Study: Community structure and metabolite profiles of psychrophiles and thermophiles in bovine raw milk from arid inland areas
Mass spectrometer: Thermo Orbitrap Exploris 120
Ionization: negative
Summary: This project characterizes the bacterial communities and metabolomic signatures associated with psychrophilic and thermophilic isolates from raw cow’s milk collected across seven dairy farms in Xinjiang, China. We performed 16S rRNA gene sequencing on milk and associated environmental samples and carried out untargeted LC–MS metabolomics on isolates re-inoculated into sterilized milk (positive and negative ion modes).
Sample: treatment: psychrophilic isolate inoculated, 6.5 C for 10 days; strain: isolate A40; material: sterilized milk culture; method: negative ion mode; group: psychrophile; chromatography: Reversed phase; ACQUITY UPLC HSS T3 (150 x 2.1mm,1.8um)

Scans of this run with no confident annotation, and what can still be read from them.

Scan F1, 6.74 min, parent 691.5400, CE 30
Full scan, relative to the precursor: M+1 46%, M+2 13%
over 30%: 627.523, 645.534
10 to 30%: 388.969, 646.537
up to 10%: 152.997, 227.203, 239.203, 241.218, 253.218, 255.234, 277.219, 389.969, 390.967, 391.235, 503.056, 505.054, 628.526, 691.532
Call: Likely inorganic or metal-containing ion.

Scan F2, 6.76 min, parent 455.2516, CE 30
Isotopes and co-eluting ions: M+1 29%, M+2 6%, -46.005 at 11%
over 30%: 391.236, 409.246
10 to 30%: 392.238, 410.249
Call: Mass differences fit CH2O2 to 409.246, CH2O2 + H2O to 391.236. Candidate ion formulas, none certain: C23H40N2O3PS- 0.11.

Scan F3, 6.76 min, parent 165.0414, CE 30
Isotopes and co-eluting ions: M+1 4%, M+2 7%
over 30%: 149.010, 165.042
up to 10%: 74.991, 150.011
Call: Candidate ion formulas, none certain: C6H13OS2- 0.76; C6H5N4O2- 0.09. The first would be C6H14OS2 as [M-H]-. Under C6H13OS2-: fragments: 149.010 C5H9OS2-, 74.991 C2H3OS-.

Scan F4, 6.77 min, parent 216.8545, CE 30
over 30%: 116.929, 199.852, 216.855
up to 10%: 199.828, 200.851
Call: Likely inorganic or metal-containing ion.

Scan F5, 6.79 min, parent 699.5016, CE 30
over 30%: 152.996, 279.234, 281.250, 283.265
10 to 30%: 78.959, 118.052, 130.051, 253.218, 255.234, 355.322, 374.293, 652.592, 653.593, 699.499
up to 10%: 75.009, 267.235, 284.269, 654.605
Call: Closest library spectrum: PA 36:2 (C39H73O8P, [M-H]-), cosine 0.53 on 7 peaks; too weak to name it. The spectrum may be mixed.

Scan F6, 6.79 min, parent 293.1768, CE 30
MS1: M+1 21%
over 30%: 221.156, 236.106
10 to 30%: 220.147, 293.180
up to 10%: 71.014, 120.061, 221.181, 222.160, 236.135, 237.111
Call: [M-H]- of C17H26O4; a weak lead is CC(C)(C)C1=CC(O)(CCC(=O)O)C=C(C(C)(C)C)C1=O or something close to it.
Chance of each structure for C17H26O4 [M-H]-: CC(C)(C)C1=CC(O)(CCC(=O)O)C=C(C(C)(C)C)C1=O, p=0.40; 2-(3,5-ditert-butyl-4-hydroxyphenoxy)propanoic acid, CC(Oc1cc(C(C)(C)C)c(O)c(C(C)(C)C)c1)C(=O)O, p=0.10; none of these, p=0.50
Peak formulas, by exact mass: 71.014 = C3H3O2-; 220.147 = C14H20O2-•; 221.156 = C14H21O2- loss of C3H4O2; 236.106 = C13H16O4-•; 293.180 = C17H25O4- precursor

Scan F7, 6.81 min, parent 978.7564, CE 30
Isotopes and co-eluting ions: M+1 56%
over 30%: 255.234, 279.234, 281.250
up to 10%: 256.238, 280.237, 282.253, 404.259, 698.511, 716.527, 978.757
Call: Ion C57H105NO9P-, likely [M-H]- of C57H106NO9P; structure open. Class: Glycerophospholipids.
Chance of each structure for C57H106NO9P [M-H]-: CCCCCC=CCC=CCCCCCCCC(=O)OC(COC(=O)CCCCCCCCCCCCCCC)COP(=O)(O)OCCNC(=O)CCCCCCCCCC=CCCCCCC, p=0.19; none of these, p=0.81
Peak formulas, by exact mass: 255.234 = C16H31O2-; 279.234 = C18H31O2-; 281.250 = C18H33O2-; 978.757 = C57H105NO9P- precursor

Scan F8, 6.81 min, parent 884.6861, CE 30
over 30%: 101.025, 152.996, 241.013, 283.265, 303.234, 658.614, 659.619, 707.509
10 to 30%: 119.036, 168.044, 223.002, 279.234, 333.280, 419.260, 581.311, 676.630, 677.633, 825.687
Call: Likely the lipid HexCer 42:2;O3 (C48H91NO9, [M+CH3COO]-).
Peak formulas, by exact mass: 101.025 = C4H5O3-; 119.036 = C4H7O4-; 168.044 = C8H8O4-•; 279.234 = C18H31O2-; 283.265 = C18H35O2-; 303.234 = C20H31O2-; 333.280 = C22H37O2-; 419.260 = C28H35O3-; 658.614 = C43H80NO3-; 659.619 = C40H83O6-; 825.687 = C49H93O9- loss of CHNO2

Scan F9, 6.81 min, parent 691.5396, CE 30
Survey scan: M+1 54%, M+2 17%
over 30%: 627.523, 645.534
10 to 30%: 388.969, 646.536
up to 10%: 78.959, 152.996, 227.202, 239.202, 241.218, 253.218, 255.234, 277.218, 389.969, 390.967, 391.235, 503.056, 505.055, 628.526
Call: Likely inorganic or metal-containing ion.

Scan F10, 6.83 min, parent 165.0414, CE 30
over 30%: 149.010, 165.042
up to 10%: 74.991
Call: Candidate ion formulas, none certain: C6H13OS2- 0.71. The first would be C6H14OS2 as [M-H]-.

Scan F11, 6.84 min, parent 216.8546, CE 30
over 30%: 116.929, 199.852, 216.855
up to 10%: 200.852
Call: Likely inorganic or metal-containing ion.

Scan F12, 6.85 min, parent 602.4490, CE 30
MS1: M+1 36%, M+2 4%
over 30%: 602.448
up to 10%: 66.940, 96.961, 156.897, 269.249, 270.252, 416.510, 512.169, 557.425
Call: Tentative composition C33H64NO6S-.
Chance of each structure for C33H65NO6S [M-H]-: CCCCCCCCCCCC=CC(O)C(CS(=O)(=O)O)NC(=O)C(O)CCCCCCCCCCCCCCC, p=0.12; CCCCCCCCCCCCCCCCC=CC(O)C(CS(=O)(=O)O)NC(=O)C(O)CCCCCCCCCC, p=0.03; CCCCCCCCCCC=CC(O)C(CS(=O)(=O)O)NC(=O)C(O)CCCCCCCCCCCCCCCC, p=0.03; none of these, p=0.82
Peak formulas, by exact mass: 96.961 = HO4S-; 269.249 = C17H33O2-; 557.425 = C32H61O5S- loss of CH3NO; 602.448 = C33H64NO6S- precursor

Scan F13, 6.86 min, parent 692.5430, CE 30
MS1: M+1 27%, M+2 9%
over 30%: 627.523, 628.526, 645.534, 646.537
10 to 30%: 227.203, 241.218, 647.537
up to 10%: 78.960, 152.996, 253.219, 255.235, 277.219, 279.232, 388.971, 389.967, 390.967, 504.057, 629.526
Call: Likely inorganic or metal-containing ion.

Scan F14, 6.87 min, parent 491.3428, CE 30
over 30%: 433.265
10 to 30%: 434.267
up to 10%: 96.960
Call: Candidate ion formulas, none certain: C26H51O6S- 0.21. The spectrum may be mixed.

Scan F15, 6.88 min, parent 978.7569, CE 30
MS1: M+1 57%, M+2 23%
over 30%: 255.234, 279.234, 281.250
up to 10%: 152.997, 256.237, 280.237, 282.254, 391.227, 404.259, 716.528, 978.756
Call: Ion C57H105NO9P-, likely [M-H]- of C57H106NO9P; structure open. Class: Glycerophospholipids.
Chance of each structure for C57H106NO9P [M-H]-: CCCCCC=CCC=CCCCCCCCC(=O)OC(COC(=O)CCCCCCCCCCCCCCC)COP(=O)(O)OCCNC(=O)CCCCCCCCCC=CCCCCCC, p=0.19; none of these, p=0.81
Peak formulas, by exact mass: 255.234 = C16H31O2-; 279.234 = C18H31O2-; 281.250 = C18H33O2-; 978.756 = C57H105NO9P- precursor
